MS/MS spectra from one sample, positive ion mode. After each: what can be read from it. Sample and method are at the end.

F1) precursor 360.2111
mz: 70.0660 | y: 16 | ann: C4H8N+
mz: 84.0443 | y: 11 | ann: C4H6NO+
mz: 86.0964 | y: 100 | ann: C5H12N+
mz: 87.0991 | y: 6
mz: 102.0550 | y: 16 | ann: C4H8NO2+
mz: 113.0722 | y: 7
mz: 116.0704 | y: 39 | ann: C5H10NO2+
mz: 120.0814 | y: 32 | ann: C8H10N+
mz: 121.0834 | y: 9
mz: 129.0659 | y: 22 | ann: C5H9N2O2+
mz: 129.1042 | y: 8
mz: 130.0686 | y: 7
mz: 132.1010 | y: 9 | ann: C6H14NO2+
mz: 136.0609 | y: 9 | ann: C4H10NO4+
mz: 143.1206 | y: 9
mz: 152.1036 | y: 11 | ann: C4H14N3O3+
mz: 159.0901 | y: 8 | ann: C10H11N2+
mz: 169.1337 | y: 7 | ann: C9H17N2O+
mz: 172.1116 | y: 8 | ann: C12H14N+
mz: 182.1270 | y: 14 | ann: C9H16N3O+
mz: 183.1110 | y: 19 | ann: C9H15N2O2+
mz: 185.1650 | y: 12 | ann: C10H21N2O+
mz: 188.0694 | y: 6 | ann: C11H10NO2+
mz: 196.1441 | y: 13 | ann: C10H18N3O+
mz: 197.1290 | y: 17 | ann: C10H17N2O2+
mz: 199.1779 | y: 48
mz: 200.1848 | y: 6
mz: 201.1214 | y: 14 | ann: C9H17N2O3+
mz: 213.1220 | y: 30 | ann: C10H17N2O3+
mz: 215.1384 | y: 37 | ann: C10H19N2O3+
mz: 216.1420 | y: 7
mz: 217.1331 | y: 16 | ann: C13H17N2O+
mz: 228.1346 | y: 10 | ann: C10H18N3O3+
mz: 243.1315 | y: 15
mz: 247.1289 | y: 8 | ann: C10H19N2O5+
mz: 296.0936 | y: 8
Interpretation: C16H30N3O6+; most likely C16H29N3O6 as [M+H]+. No structure assigned. This scan alone may not settle the call. tR 2.0 min.

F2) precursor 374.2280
mz: 84.0435 | y: 8 | ann: C4H6NO+
mz: 84.0802 | y: 8 | ann: C5H10N+
mz: 86.0968 | y: 100 | ann: C5H12N+
mz: 87.0994 | y: 7
mz: 104.0725 | y: 6
mz: 110.0729 | y: 9
mz: 116.0705 | y: 29 | ann: C5H10NO2+
mz: 120.0799 | y: 15 | ann: C8H10N+
mz: 127.0857 | y: 8 | ann: C6H11N2O+
mz: 136.0617 | y: 12 | ann: C7H8N2O+•
mz: 136.0764 | y: 9
mz: 138.0532 | y: 7
mz: 141.1024 | y: 9 | ann: C7H13N2O+
mz: 144.0827 | y: 18
mz: 148.0607 | y: 22 | ann: C5H10NO4+
mz: 148.0808 | y: 7
mz: 159.0914 | y: 15 | ann: C10H11N2+
mz: 169.1321 | y: 7 | ann: C9H17N2O+
mz: 195.0727 | y: 8
mz: 196.0621 | y: 18 | ann: C12H8N2O+•
mz: 197.0700 | y: 6 | ann: C12H9N2O+
mz: 199.1800 | y: 39 | ann: C11H23N2O+
mz: 200.1272 | y: 8 | ann: C10H18NO3+
mz: 210.0761 | y: 7
mz: 211.0856 | y: 11
mz: 213.0867 | y: 8 | ann: C9H13N2O4+
mz: 214.0871 | y: 18
mz: 217.0980 | y: 8
mz: 227.1782 | y: 10
mz: 245.0924 | y: 12
mz: 261.1444 | y: 16 | ann: C11H21N2O5+
mz: 268.1309 | y: 7
mz: 288.0750 | y: 7
mz: 296.0923 | y: 6
mz: 310.1061 | y: 6
mz: 372.1328 | y: 12
Interpretation: Tentative composition C17H32N3O6+. This scan alone may not settle the call. tR 2.0 min.
Structure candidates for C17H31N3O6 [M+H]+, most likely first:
Leu-Leu-Glu, CC(C)CC(N)C(=O)NC(CC(C)C)C(=O)NC(CCC(=O)O)C(=O)O (14%)
Ile-Ile-Glu, CCC(C)C(N)C(=O)NC(C(=O)NC(CCC(=O)O)C(=O)O)C(C)CC (8%)
Ile-Leu-Glu, CCC(C)C(N)C(=O)NC(CC(C)C)C(=O)NC(CCC(=O)O)C(=O)O (4%)
Leu-Ile-Glu, CCC(C)C(NC(=O)C(N)CC(C)C)C(=O)NC(CCC(=O)O)C(=O)O (3%)
other (71%)

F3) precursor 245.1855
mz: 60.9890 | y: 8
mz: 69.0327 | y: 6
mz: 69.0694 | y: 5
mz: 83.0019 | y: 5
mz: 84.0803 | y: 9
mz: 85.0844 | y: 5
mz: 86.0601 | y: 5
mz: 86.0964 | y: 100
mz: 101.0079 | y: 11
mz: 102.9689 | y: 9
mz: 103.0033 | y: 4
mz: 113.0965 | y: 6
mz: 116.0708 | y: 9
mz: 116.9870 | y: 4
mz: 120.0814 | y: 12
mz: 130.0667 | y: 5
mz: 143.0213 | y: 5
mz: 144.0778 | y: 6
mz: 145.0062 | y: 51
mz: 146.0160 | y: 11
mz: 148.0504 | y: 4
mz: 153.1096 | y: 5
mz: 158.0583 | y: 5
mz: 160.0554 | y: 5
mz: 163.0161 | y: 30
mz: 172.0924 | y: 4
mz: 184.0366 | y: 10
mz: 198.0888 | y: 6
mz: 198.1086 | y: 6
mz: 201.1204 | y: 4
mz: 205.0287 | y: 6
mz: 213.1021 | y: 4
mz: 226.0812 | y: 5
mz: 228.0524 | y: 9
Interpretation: C12H25N2O3+; most likely C12H24N2O3 as [M+H]+. No structure assigned. Much of the strong signal is not assigned to this ion. tR 2.0 min.

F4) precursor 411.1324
mz: 84.0813 | y: 4 | ann: C5H10N+
mz: 86.0951 | y: 4 | ann: C5H12N+
mz: 92.0490 | y: 8 | ann: C6H6N+
mz: 94.0688 | y: 4
mz: 108.0445 | y: 38 | ann: C6H6NO+
mz: 115.0389 | y: 8 | ann: C5H7O3+
mz: 116.0702 | y: 8 | ann: C5H10NO2+
mz: 118.0661 | y: 4
mz: 120.0832 | y: 5 | ann: C5H14NS+
mz: 121.0519 | y: 7
mz: 122.0618 | y: 11
mz: 124.0874 | y: 24 | ann: C6H10N3+
mz: 125.0892 | y: 3
mz: 133.0488 | y: 6 | ann: C5H9O4+
mz: 134.0604 | y: 4 | ann: C8H8NO+
mz: 136.0763 | y: 9 | ann: C8H10NO+
mz: 148.0764 | y: 4
mz: 156.0114 | y: 23 | ann: C6H6NO2S+
mz: 171.1505 | y: 4
mz: 172.0757 | y: 4 | ann: C11H10NO+
mz: 182.0818 | y: 4 | ann: C9H12NO3+
mz: 186.0324 | y: 54
mz: 186.0863 | y: 4 | ann: C7H12N3O3+
mz: 187.0368 | y: 8
mz: 204.0427 | y: 12
mz: 208.1011 | y: 4
mz: 213.1224 | y: 49 | ann: C10H17N2O3+
mz: 224.0911 | y: 68 | ann: C11H14NO4+
mz: 225.0947 | y: 11
mz: 238.0890 | y: 5 | ann: C12H16NO2S+
mz: 240.0868 | y: 18 | ann: C11H14NO5+
mz: 279.0895 | y: 7
mz: 288.0533 | y: 27 | ann: C11H14NO6S+
mz: 289.0526 | y: 4 | ann: C15H13O4S+
mz: 321.1008 | y: 4 | ann: C14H17N4O3S+
mz: 411.1321 | y: 100 | ann: C17H23N4O6S+ (precursor)
Interpretation: C17H23N4O6S+; most likely C17H22N4O6S as [M+H]+. No structure assigned. tR 2.1 min.
Structure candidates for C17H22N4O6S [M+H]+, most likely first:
Cc1cc(C)nc(NS(=O)(=O)c2ccc(NC3OCC(O)C(O)C3O)cc2)n1 (in silico) (17%)
other (83%)

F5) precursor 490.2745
mz: 86.0962 | y: 13 | ann: C5H12N+
mz: 116.0702 | y: 32 | ann: C5H10NO2+
mz: 136.0628 | y: 10
mz: 150.0926 | y: 23
mz: 164.1073 | y: 35 | ann: C10H14NO+
mz: 180.1003 | y: 10 | ann: C10H14NO2+
mz: 194.1156 | y: 12
mz: 198.1124 | y: 36 | ann: C10H16NO3+
mz: 212.1284 | y: 47 | ann: C11H18NO3+
mz: 213.1233 | y: 11 | ann: C10H17N2O3+
mz: 213.1590 | y: 9 | ann: C11H21N2O2+
mz: 215.1380 | y: 15 | ann: C10H19N2O3+
mz: 216.1227 | y: 73 | ann: C10H18NO4+
mz: 229.1588 | y: 9 | ann: C16H21O+
mz: 230.1383 | y: 100 | ann: C11H20NO4+
mz: 231.1380 | y: 10 | ann: C15H19O2+
mz: 234.1331 | y: 20 | ann: C10H20NO5+
mz: 235.1355 | y: 8
mz: 248.1509 | y: 22 | ann: C14H20N2O2+•
mz: 263.1750 | y: 85 | ann: C15H23N2O2+
mz: 264.1801 | y: 13
mz: 265.1912 | y: 15 | ann: C15H25N2O2+
mz: 291.1700 | y: 56
mz: 292.1700 | y: 11
mz: 293.1849 | y: 29 | ann: C16H25N2O3+
mz: 309.1808 | y: 14 | ann: C16H25N2O4+
mz: 311.1957 | y: 79 | ann: C16H27N2O4+
mz: 312.2002 | y: 20
mz: 321.1800 | y: 17
mz: 329.2054 | y: 21 | ann: C16H29N2O5+
mz: 339.1917 | y: 28 | ann: C17H27N2O5+
mz: 340.1957 | y: 14 | ann: C14H30NO8+
mz: 357.2019 | y: 9 | ann: C17H29N2O6+
mz: 404.2119 | y: 9
mz: 406.2336 | y: 34 | ann: C21H32N3O5+
mz: 453.2431 | y: 9
Interpretation: C22H40N3O9+; most likely C22H39N3O9 as [M+H]+. No structure assigned. Likely class: Carboxylic acids and derivatives. tR 2.1 min.

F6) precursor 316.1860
mz: 70.0664 | y: 20
mz: 71.0656 | y: 5
mz: 81.0711 | y: 4
mz: 84.0791 | y: 4
mz: 85.0305 | y: 4
mz: 86.0972 | y: 49 | ann: C5H12N+
mz: 98.9761 | y: 6
mz: 102.0925 | y: 9
mz: 110.0980 | y: 4
mz: 116.0707 | y: 78 | ann: C5H10NO2+
mz: 120.0806 | y: 8 | ann: C8H10N+
mz: 128.1069 | y: 9 | ann: C7H14NO+
mz: 129.1040 | y: 6
mz: 136.0658 | y: 4
mz: 144.0810 | y: 6 | ann: C10H10N+
mz: 159.0922 | y: 6 | ann: C10H11N2+
mz: 159.1129 | y: 11 | ann: C7H15N2O2+
mz: 171.1509 | y: 5
mz: 173.1273 | y: 100 | ann: C8H17N2O2+
mz: 174.1313 | y: 6
mz: 188.0716 | y: 9
mz: 189.0857 | y: 9 | ann: C7H13N2O4+
mz: 199.1802 | y: 5 | ann: C11H23N2O+
mz: 201.1230 | y: 10 | ann: C9H17N2O3+
mz: 211.1002 | y: 5
mz: 229.1479 | y: 7
mz: 235.0823 | y: 6
mz: 238.0850 | y: 9
mz: 239.0888 | y: 15
mz: 251.1000 | y: 4
mz: 268.0975 | y: 6
mz: 269.0641 | y: 4
mz: 273.1166 | y: 4
mz: 296.0894 | y: 7
mz: 297.0931 | y: 24
mz: 298.0991 | y: 7
Interpretation: C14H26N3O5+; most likely C14H25N3O5 as [M+H]+. No structure assigned. This scan alone may not settle the call. tR 2.1 min.
Structure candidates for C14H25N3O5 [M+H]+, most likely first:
Ser-Leu-Pro, CC(C)CC(NC(=O)C(N)CO)C(=O)N1CCCC1C(=O)O (8%)
Ser-Ile-Pro, CCC(C)C(NC(=O)C(N)CO)C(=O)N1CCCC1C(=O)O (8%)
Leu-Ser-Pro, CC(C)CC(N)C(=O)NC(CO)C(=O)N1CCCC1C(=O)O (4%)
Thr-Val-Pro, CC(C)C(NC(=O)C(N)C(C)O)C(=O)N1CCCC1C(=O)O (4%)
other (76%)

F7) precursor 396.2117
mz: 70.0659 | y: 22 | ann: C4H8N+
mz: 86.0965 | y: 100 | ann: C5H12N+
mz: 91.0567 | y: 14
mz: 99.0436 | y: 23 | ann: C5H7O2+
mz: 108.0437 | y: 13 | ann: C6H6NO+
mz: 116.0713 | y: 21 | ann: C5H10NO2+
mz: 119.0472 | y: 15 | ann: C6H5N3+•
mz: 120.0802 | y: 41 | ann: C8H10N+
mz: 124.0874 | y: 25 | ann: C6H10N3+
mz: 134.0942 | y: 13
mz: 136.0766 | y: 57
mz: 142.1213 | y: 58 | ann: C8H16NO+
mz: 143.1232 | y: 15
mz: 147.1118 | y: 13 | ann: C6H15N2O2+
mz: 156.0092 | y: 24
mz: 165.0529 | y: 49 | ann: C7H7N3O2+•
mz: 166.0872 | y: 15
mz: 182.0808 | y: 98 | ann: C9H12NO3+
mz: 185.1628 | y: 14
mz: 186.0334 | y: 37
mz: 187.1426 | y: 83 | ann: C9H19N2O2+
mz: 198.0907 | y: 32 | ann: C13H12NO+
mz: 206.0824 | y: 13 | ann: C14H10N2+•
mz: 208.0975 | y: 34 | ann: C11H14NO3+
mz: 213.1237 | y: 55 | ann: C10H17N2O3+
mz: 214.1265 | y: 15
mz: 215.1399 | y: 35 | ann: C13H17N3+•
mz: 224.0893 | y: 13
mz: 234.1121 | y: 75 | ann: C13H16NO3+
mz: 235.1171 | y: 13
mz: 237.1202 | y: 29
mz: 265.1191 | y: 22 | ann: C13H17N2O4+
mz: 272.0575 | y: 23
mz: 283.1287 | y: 65 | ann: C13H19N2O5+
mz: 284.1305 | y: 16
mz: 341.1518 | y: 32
Interpretation: [M+H]+ of C19H29N3O6; a weak lead is Thr-Leu-Tyr, CC(C)CC(NC(=O)C(N)C(C)O)C(=O)NC(Cc1ccc(O)cc1)C(=O)O or something close to it. Likely class: Polypeptides. tR 2.2 min.

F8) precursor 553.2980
mz: 70.0665 | y: 21
mz: 86.0961 | y: 7 | ann: C5H12N+
mz: 104.0701 | y: 10 | ann: C4H10NO2+
mz: 116.0699 | y: 14 | ann: C5H10NO2+
mz: 120.0803 | y: 8 | ann: C8H10N+
mz: 127.0868 | y: 11 | ann: C6H11N2O+
mz: 142.0489 | y: 8 | ann: C6H8NO3+
mz: 145.0500 | y: 6
mz: 155.0816 | y: 21 | ann: C7H11N2O2+
mz: 171.0766 | y: 11 | ann: C7H11N2O3+
mz: 173.0916 | y: 19 | ann: C7H13N2O3+
mz: 173.1285 | y: 16 | ann: C8H17N2O2+
mz: 211.1444 | y: 9 | ann: C11H19N2O2+
mz: 212.1029 | y: 27 | ann: C9H14N3O3+
mz: 213.1212 | y: 17 | ann: C8H15N5O2+•
mz: 230.1384 | y: 11
mz: 245.1135 | y: 6
mz: 246.0992 | y: 7
mz: 251.1392 | y: 6 | ann: C13H19N2O3+
mz: 257.1489 | y: 7
mz: 268.1280 | y: 9 | ann: C12H18N3O4+
mz: 276.1798 | y: 31
mz: 277.1831 | y: 10
mz: 279.0914 | y: 8
mz: 280.0935 | y: 7
mz: 286.1388 | y: 54 | ann: C12H20N3O5+
mz: 287.1393 | y: 6
mz: 310.1420 | y: 6
mz: 325.1523 | y: 7
mz: 327.1686 | y: 26 | ann: C19H23N2O3+
mz: 383.1924 | y: 100 | ann: C17H27N4O6+
mz: 384.1989 | y: 16
mz: 440.2141 | y: 21
mz: 470.1948 | y: 6
mz: 470.2292 | y: 6
mz: 553.2964 | y: 19 | ann: C25H41N6O8+ (precursor)
Interpretation: C25H41N6O8+; most likely C25H40N6O8 as [M+H]+. No structure assigned. tR 2.2 min.
Structure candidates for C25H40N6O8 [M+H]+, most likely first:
CC(C)CC(N)C(=O)NCC(=O)N1CCCC1C(=O)N1CC(O)CC1C(=O)NCC(=O)N1CCCC1C(=O)O (in silico) (7%)
CCC(C)C(N)C(=O)NCC(=O)N1CCCC1C(=O)N1CC(O)CC1C(=O)NCC(=O)N1CCCC1C(=O)O (in silico) (3%)
other (90%)

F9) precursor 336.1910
mz: 84.0436 | y: 3
mz: 86.0976 | y: 21
mz: 96.0445 | y: 2
mz: 97.0641 | y: 2
mz: 98.9748 | y: 5
mz: 101.1100 | y: 2
mz: 104.9965 | y: 3
mz: 112.0510 | y: 2
mz: 113.0666 | y: 2
mz: 116.0702 | y: 10 | ann: C5H10NO2+
mz: 120.0803 | y: 100 | ann: C8H10N+
mz: 121.0849 | y: 12
mz: 122.0580 | y: 3
mz: 129.0993 | y: 5
mz: 130.0682 | y: 2
mz: 136.0627 | y: 12 | ann: C7H8N2O+•
mz: 143.1180 | y: 4 | ann: C7H15N2O+
mz: 146.1013 | y: 3
mz: 155.0728 | y: 3
mz: 156.0788 | y: 3
mz: 158.0942 | y: 3
mz: 159.0912 | y: 3
mz: 164.0698 | y: 2
mz: 165.0736 | y: 2
mz: 166.0862 | y: 5 | ann: C9H12NO2+
mz: 173.1294 | y: 4
mz: 201.1233 | y: 4 | ann: C9H17N2O3+
mz: 223.1082 | y: 16 | ann: C11H15N2O3+
mz: 224.1087 | y: 3
mz: 227.1007 | y: 3
mz: 233.1279 | y: 3
mz: 233.1633 | y: 5 | ann: C14H21N2O+
mz: 239.0907 | y: 2
mz: 241.1156 | y: 2
mz: 253.1328 | y: 2
mz: 280.1186 | y: 2
Interpretation: Tentative composition C17H26N3O4+. tR 2.2 min.
Structure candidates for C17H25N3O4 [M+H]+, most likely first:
Gly-Leu-Phe, CC(C)CC(NC(=O)CN)C(=O)NC(Cc1ccccc1)C(=O)O (15%)
Leu-Phe-Gly, CC(C)CC(N)C(=O)NC(Cc1ccccc1)C(=O)NCC(=O)O (9%)
Leu-Gly-Phe, CC(C)CC(N)C(=O)NCC(=O)NC(Cc1ccccc1)C(=O)O (7%)
other (69%)

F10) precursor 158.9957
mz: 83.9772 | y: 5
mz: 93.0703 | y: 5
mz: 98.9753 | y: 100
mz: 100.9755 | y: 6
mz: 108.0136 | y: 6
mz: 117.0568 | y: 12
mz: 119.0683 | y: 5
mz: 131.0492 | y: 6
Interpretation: Mass differences fit C2H4O2 to 98.9753. tR 2.3 min.

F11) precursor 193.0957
mz: 69.0392 | y: 4
mz: 70.0658 | y: 4
mz: 96.0440 | y: 11 | ann: C5H6NO+
mz: 97.0401 | y: 18 | ann: C4H5N2O+
mz: 97.0528 | y: 8
mz: 98.0622 | y: 4
mz: 105.0000 | y: 6
mz: 106.0023 | y: 3
mz: 120.0839 | y: 4
mz: 125.0704 | y: 100 | ann: C6H9N2O+
mz: 126.0763 | y: 12
mz: 135.0454 | y: 10
mz: 136.0482 | y: 3
mz: 138.1348 | y: 5
mz: 140.9612 | y: 3
mz: 142.9535 | y: 5
mz: 144.0170 | y: 3
mz: 144.0378 | y: 3
mz: 146.0591 | y: 3
mz: 150.1283 | y: 4
mz: 155.0423 | y: 3
mz: 161.0286 | y: 4
Interpretation: C10H13N2O2+; most likely C10H12N2O2 as [M+H]+. No structure assigned. This scan alone may not settle the call. tR 2.3 min.

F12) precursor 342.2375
mz: 59.0510 | y: 4
mz: 70.0654 | y: 6 | ann: C4H8N+
mz: 86.0972 | y: 100 | ann: C5H12N+
mz: 96.0830 | y: 3
mz: 110.0704 | y: 8 | ann: C5H8N3+
mz: 116.0700 | y: 82 | ann: C5H10NO2+
mz: 120.0803 | y: 9 | ann: C8H10N+
mz: 129.1001 | y: 4
mz: 136.0803 | y: 4
mz: 155.1178 | y: 5 | ann: C8H15N2O+
mz: 168.0693 | y: 4
mz: 170.0629 | y: 4
mz: 173.0778 | y: 3
mz: 182.0594 | y: 7 | ann: C12H8NO+
mz: 183.1116 | y: 4 | ann: C9H15N2O2+
mz: 199.1805 | y: 42 | ann: C11H23N2O+
mz: 201.1260 | y: 4 | ann: C14H17O+
mz: 210.0567 | y: 3
mz: 210.0800 | y: 4
mz: 211.0841 | y: 17 | ann: C10H13NO4+•
mz: 226.0860 | y: 3
mz: 227.1786 | y: 9
mz: 229.1516 | y: 6
mz: 230.1567 | y: 3
mz: 236.0662 | y: 5
mz: 238.0845 | y: 4
mz: 239.1779 | y: 4
mz: 268.0556 | y: 3
mz: 270.1160 | y: 5
mz: 282.0741 | y: 6
mz: 283.0815 | y: 3
mz: 296.0915 | y: 17
mz: 297.0912 | y: 3
mz: 303.1431 | y: 3
mz: 310.1068 | y: 10
mz: 311.1093 | y: 3
Interpretation: [M+H]+ of C17H31N3O4; a weak lead is Ile-Ile-Pro, CCC(C)C(N)C(=O)NC(C(=O)N1CCCC1C(=O)O)C(C)CC or something close to it. Likely class: Carboxylic acids and derivatives. tR 2.3 min.
Structure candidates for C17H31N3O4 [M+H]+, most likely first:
Ile-Ile-Pro, CCC(C)C(N)C(=O)NC(C(=O)N1CCCC1C(=O)O)C(C)CC (24%)
Ile-Leu-Pro, CCC(C)C(N)C(=O)NC(CC(C)C)C(=O)N1CCCC1C(=O)O (8%)
Leu-Ile-Pro, CCC(C)C(NC(=O)C(N)CC(C)C)C(=O)N1CCCC1C(=O)O (5%)
Leu-Leu-Pro, CC(C)CC(N)C(=O)NC(CC(C)C)C(=O)N1CCCC1C(=O)O (5%)
other (58%)

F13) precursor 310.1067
mz: 182.0585 | y: 7 | ann: C12H8NO+
mz: 210.0546 | y: 15 | ann: C13H8NO2+
mz: 210.0903 | y: 11 | ann: C14H12NO+
mz: 211.0921 | y: 2
mz: 238.0850 | y: 100 | ann: C15H12NO2+
mz: 239.0892 | y: 13
mz: 282.0756 | y: 34 | ann: C16H12NO4+
mz: 283.0784 | y: 5
mz: 310.1072 | y: 52 | ann: C18H16NO4+ (precursor)
Interpretation: Tentative composition C18H16NO4+. tR 2.4 min.

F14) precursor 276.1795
mz: 70.0659 | y: 12 | ann: C4H8N+
mz: 73.0301 | y: 6
mz: 86.0958 | y: 11 | ann: C5H12N+
mz: 91.0537 | y: 12 | ann: C7H7+
mz: 92.0487 | y: 26 | ann: C6H6N+
mz: 104.0700 | y: 96 | ann: C4H10NO2+
mz: 105.0342 | y: 8 | ann: C7H5O+
mz: 105.0764 | y: 10
mz: 108.0471 | y: 26
mz: 109.1021 | y: 8
mz: 117.0729 | y: 7
mz: 120.0813 | y: 42 | ann: C8H10N+
mz: 123.0783 | y: 6
mz: 124.0861 | y: 77
mz: 137.0954 | y: 7 | ann: C9H13O+
mz: 142.9545 | y: 15
mz: 147.0461 | y: 8
mz: 154.1231 | y: 56 | ann: C9H16NO+
mz: 155.1255 | y: 7
mz: 156.0110 | y: 47
mz: 158.9371 | y: 8
mz: 159.0036 | y: 6
mz: 165.0208 | y: 7
mz: 166.1254 | y: 7
mz: 168.1386 | y: 9 | ann: C10H18NO+
mz: 172.1325 | y: 20 | ann: C9H18NO2+
mz: 173.9606 | y: 6
mz: 174.0911 | y: 8 | ann: C11H12NO+
mz: 184.1349 | y: 7
mz: 185.0761 | y: 6
mz: 186.0329 | y: 61
mz: 191.9747 | y: 8
mz: 204.0413 | y: 11
mz: 213.1134 | y: 24
mz: 243.0981 | y: 7
mz: 276.1796 | y: 100 | ann: C13H26NO5+ (precursor)
Interpretation: Tentative composition C13H26NO5+. tR 2.4 min.

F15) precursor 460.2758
mz: 86.0971 | y: 34 | ann: C5H12N+
mz: 101.0701 | y: 5 | ann: C4H9N2O+
mz: 116.0701 | y: 10 | ann: C5H10NO2+
mz: 120.0812 | y: 6 | ann: C8H10N+
mz: 136.0750 | y: 24 | ann: C8H10NO+
mz: 137.0769 | y: 6
mz: 140.0676 | y: 4
mz: 142.1232 | y: 8 | ann: C8H16NO+
mz: 143.1172 | y: 37 | ann: C7H15N2O+
mz: 144.1217 | y: 4
mz: 152.1063 | y: 4
mz: 159.0788 | y: 4
mz: 169.1335 | y: 4
mz: 171.1115 | y: 24 | ann: C8H15N2O2+
mz: 173.1287 | y: 3
mz: 185.1635 | y: 7 | ann: C10H21N2O+
mz: 186.1131 | y: 4
mz: 187.1430 | y: 100 | ann: C9H19N2O2+
mz: 188.1466 | y: 16
mz: 189.1224 | y: 8 | ann: C8H17N2O3+
mz: 197.1273 | y: 4 | ann: C10H17N2O2+
mz: 199.1828 | y: 5
mz: 200.1359 | y: 3
mz: 201.1247 | y: 4
mz: 203.1040 | y: 10 | ann: C11H13N3O+•
mz: 213.1236 | y: 6 | ann: C10H17N2O3+
mz: 215.1387 | y: 33 | ann: C10H19N2O3+
mz: 231.0960 | y: 10 | ann: C9H15N2O5+
mz: 247.0763 | y: 4
mz: 247.1336 | y: 4 | ann: C15H19O3+
mz: 249.1599 | y: 9 | ann: C14H21N2O2+
mz: 272.1593 | y: 27 | ann: C12H22N3O4+
mz: 273.1616 | y: 4
mz: 277.1524 | y: 3
mz: 357.2505 | y: 3
mz: 408.2547 | y: 3
Interpretation: Tentative composition C20H38N5O7+. tR 2.4 min.

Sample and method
Organism: Pseudomonas aeruginosa
Acquired on: impact
Sample: porcine gastric mucin % w/v: 0.5; setting: static 24-well plate, 37 C; strain: PAO1; medium: Soothill artificial sputum medium; time: 72 h
Project: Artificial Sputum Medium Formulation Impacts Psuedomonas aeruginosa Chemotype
